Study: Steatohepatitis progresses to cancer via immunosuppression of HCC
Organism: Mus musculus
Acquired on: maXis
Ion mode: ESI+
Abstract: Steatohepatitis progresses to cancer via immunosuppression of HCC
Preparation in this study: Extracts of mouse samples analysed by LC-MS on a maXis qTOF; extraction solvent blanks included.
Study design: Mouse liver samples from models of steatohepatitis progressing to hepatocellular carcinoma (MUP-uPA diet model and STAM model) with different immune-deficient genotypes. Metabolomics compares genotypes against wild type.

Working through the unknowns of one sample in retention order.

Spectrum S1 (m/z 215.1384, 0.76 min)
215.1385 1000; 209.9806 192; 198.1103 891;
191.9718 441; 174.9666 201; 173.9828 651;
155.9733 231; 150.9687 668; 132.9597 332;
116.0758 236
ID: Ion formula probably C10H19N2O3+. This scan alone may not settle the call. Much of the strong signal is not assigned to this ion.

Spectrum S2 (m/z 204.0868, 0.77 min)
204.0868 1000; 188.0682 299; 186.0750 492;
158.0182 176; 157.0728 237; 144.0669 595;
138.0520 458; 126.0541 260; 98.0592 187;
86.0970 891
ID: Ion formula C8H14NO5+; adduct and structure open.

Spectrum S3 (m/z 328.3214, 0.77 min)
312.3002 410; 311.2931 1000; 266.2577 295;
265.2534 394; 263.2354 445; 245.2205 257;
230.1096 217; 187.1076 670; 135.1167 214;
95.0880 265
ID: Ion formula C20H42NO2+; adduct and structure open. Much of the strong signal is not assigned to this ion.

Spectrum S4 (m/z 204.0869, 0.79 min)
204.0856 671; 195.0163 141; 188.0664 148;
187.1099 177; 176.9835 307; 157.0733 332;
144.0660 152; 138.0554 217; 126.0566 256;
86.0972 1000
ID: C8H14NO5+; most likely C8H13NO5 as [M+H]+. No structure assigned.

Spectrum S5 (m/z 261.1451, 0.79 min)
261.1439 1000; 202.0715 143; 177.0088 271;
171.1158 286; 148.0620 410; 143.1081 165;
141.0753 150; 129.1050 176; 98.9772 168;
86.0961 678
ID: Ion formula C11H21N2O5+; adduct and structure open. This scan alone may not settle the call.

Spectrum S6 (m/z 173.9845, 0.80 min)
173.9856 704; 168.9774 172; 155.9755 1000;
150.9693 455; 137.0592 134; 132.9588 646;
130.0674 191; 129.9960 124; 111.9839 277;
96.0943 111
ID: Ion formula probably C5H4NO4S+. This scan alone may not settle the call. Confidence 0.73.
Peaks:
129.9960 C4H4NO2S+ loss of CO2
132.9588 C3HO4S+ loss of C2H3N
173.9856 precursor

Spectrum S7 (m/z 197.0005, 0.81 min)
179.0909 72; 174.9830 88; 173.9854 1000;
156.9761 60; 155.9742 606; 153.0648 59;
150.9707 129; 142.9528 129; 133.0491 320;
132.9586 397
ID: Likely inorganic or metal-containing ion. Confidence 0.80.

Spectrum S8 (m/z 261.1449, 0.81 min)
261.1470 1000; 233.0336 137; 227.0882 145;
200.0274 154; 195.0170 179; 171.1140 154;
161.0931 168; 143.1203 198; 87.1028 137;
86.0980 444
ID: Unassigned.

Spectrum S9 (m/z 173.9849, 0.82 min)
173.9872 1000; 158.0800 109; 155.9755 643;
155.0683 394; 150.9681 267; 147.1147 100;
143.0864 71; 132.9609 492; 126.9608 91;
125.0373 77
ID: Ion formula probably C5H4NO4S+. This scan alone may not settle the call.

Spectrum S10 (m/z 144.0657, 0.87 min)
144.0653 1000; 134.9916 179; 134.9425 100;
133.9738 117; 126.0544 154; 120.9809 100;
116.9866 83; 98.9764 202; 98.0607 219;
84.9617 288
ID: Ion formula probably C6H10NO3+.

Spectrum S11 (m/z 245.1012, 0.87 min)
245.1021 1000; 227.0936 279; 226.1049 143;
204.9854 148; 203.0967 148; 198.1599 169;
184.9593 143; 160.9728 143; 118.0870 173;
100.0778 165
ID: Ion formula probably C10H14N4NaO2+. Much of the strong signal is not assigned to this ion.

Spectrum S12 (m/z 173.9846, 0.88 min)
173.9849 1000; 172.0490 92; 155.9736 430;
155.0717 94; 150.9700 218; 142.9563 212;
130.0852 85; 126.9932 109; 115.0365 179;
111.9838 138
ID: Ion formula probably C5H4NO4S+. This scan alone may not settle the call.

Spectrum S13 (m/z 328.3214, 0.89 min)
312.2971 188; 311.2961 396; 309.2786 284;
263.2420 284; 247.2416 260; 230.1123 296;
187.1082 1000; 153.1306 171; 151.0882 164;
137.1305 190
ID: Ion formula probably C20H42NO2+. Much of the strong signal is not assigned to this ion.

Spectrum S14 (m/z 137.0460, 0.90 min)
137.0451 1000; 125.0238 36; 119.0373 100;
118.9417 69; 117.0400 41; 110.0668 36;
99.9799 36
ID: Ion formula C5H5N4O+; adduct and structure open. This scan alone may not settle the call.

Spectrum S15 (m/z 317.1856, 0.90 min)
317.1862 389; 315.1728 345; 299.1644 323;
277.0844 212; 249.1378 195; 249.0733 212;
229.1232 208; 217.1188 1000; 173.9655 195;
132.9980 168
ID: No confident match or formula.

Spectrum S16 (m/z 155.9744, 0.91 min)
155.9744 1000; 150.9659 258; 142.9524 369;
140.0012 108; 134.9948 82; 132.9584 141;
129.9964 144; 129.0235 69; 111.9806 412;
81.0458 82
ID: Likely inorganic or metal-containing ion. Confidence 0.80.

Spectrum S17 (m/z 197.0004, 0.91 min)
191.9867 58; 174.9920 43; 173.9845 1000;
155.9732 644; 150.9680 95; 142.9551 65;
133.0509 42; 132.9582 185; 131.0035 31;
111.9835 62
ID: Likely inorganic or metal-containing ion. Confidence 0.80.

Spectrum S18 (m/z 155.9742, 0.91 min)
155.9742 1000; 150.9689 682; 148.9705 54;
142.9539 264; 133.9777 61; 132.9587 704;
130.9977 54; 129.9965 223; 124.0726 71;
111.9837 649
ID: Likely inorganic or metal-containing ion. Confidence 0.80.

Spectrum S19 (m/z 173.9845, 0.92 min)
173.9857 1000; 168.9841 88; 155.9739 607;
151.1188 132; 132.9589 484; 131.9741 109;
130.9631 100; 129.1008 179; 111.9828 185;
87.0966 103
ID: Likely inorganic or metal-containing ion. Confidence 0.65.

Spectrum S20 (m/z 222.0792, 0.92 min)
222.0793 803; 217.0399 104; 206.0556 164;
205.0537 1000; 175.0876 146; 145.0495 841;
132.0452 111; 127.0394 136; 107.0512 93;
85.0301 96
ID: Ion formula probably C8H16NO4S+. The call may need more than this one scan. Confidence 0.82.
Peaks:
127.0394 C6H7O3+ loss of C2H9NOS
145.0495 C6H9O4+ loss of C2H7NS
205.0537 C8H13O4S+ loss of NH3
222.0793 precursor

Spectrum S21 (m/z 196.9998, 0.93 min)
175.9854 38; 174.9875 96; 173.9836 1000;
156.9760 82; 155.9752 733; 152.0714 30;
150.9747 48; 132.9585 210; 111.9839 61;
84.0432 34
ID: Likely inorganic or metal-containing ion. Confidence 0.80.

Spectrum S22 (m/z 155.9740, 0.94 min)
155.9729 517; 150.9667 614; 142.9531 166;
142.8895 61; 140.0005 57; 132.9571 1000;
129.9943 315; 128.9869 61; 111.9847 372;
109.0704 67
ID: Likely inorganic or metal-containing ion. Confidence 0.80.

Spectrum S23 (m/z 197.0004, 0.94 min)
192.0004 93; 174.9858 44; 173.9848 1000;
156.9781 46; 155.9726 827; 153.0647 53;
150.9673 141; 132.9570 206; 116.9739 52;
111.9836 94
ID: Likely inorganic or metal-containing ion. Confidence 0.80.

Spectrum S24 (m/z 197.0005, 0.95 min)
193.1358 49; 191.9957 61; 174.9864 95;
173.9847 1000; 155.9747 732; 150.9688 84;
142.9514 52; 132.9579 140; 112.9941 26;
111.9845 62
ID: Likely inorganic or metal-containing ion. Confidence 0.80.

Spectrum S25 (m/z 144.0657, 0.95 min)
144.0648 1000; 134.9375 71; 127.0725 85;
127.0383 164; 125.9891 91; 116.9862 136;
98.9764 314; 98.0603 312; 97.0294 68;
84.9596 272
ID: C6H10NO3+; most likely C6H9NO3 as [M+H]+. No structure assigned.

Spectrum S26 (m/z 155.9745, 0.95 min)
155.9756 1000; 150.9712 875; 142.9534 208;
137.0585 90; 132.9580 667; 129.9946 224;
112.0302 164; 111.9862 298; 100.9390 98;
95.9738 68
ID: Likely inorganic or metal-containing ion. Confidence 0.80.

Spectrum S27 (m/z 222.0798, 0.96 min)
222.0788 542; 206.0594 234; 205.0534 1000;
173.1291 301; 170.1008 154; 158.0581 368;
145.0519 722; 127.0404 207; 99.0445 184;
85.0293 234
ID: Ion formula probably C8H16NO4S+. The call may need more than this one scan.

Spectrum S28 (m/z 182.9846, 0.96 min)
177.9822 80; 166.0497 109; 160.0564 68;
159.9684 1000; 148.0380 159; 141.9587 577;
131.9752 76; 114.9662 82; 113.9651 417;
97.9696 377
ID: Likely inorganic or metal-containing ion. Confidence 0.80.

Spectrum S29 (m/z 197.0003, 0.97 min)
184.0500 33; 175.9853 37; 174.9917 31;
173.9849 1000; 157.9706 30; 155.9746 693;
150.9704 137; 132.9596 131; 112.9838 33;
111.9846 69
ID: Likely inorganic or metal-containing ion. Confidence 0.80.

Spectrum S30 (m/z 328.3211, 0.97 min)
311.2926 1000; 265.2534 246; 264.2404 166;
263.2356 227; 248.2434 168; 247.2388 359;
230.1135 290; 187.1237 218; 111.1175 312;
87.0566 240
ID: Ion formula C20H42NO2+; adduct and structure open. Much of the strong signal is not assigned to this ion.

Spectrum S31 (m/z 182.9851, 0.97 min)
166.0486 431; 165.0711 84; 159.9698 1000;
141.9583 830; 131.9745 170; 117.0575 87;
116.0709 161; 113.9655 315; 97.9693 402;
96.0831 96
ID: Likely inorganic or metal-containing ion. Confidence 0.80.

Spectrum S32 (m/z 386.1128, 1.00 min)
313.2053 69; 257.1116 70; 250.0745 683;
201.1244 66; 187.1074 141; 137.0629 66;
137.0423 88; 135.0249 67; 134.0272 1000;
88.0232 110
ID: [M+H]+ of C14H19N5O6S, probably NC(CCSCC1OC(n2cnc3c(O)ncnc32)C(O)C1O)C(=O)O. Class: 5'-deoxyribonucleosides. Confidence 0.83.
Structure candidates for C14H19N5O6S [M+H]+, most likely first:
NC(CCSCC1OC(n2cnc3c(O)ncnc32)C(O)C1O)C(=O)O (0.83)
none of these (0.17)
Peaks:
134.0272 C4H8NO2S+ (piece *SCCC(N)C(=O)O)
137.0423 C8H9S+
137.0629 C5H13O2S+
187.1074 C8H15N2O3+ loss of C6H5N3O3S
201.1244 C9H17N2O3+ loss of C5H3N3O3S

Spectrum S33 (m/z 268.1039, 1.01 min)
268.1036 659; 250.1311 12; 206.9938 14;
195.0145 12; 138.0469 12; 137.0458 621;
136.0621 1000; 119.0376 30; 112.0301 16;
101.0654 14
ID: [M+H]+ of C10H13N5O4, probably Adenosine, Nc1ncnc2c1ncn2C1OC(CO)C(O)C1O. Class: Purine nucleosides. Confidence 0.82.
Structure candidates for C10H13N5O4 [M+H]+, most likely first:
Adenosine, Nc1ncnc2c1ncn2C1OC(CO)C(O)C1O (0.82)
none of these (0.18)
Peaks:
136.0621 C5H6N5+ protonated adenine
137.0458 C5H5N4O+ loss of C5H9NO3
268.1036 precursor

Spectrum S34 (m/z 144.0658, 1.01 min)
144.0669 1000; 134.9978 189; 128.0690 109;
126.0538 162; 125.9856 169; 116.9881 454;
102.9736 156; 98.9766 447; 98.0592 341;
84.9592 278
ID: Ion formula probably C6H10NO3+. Much of the strong signal is not assigned to this ion.
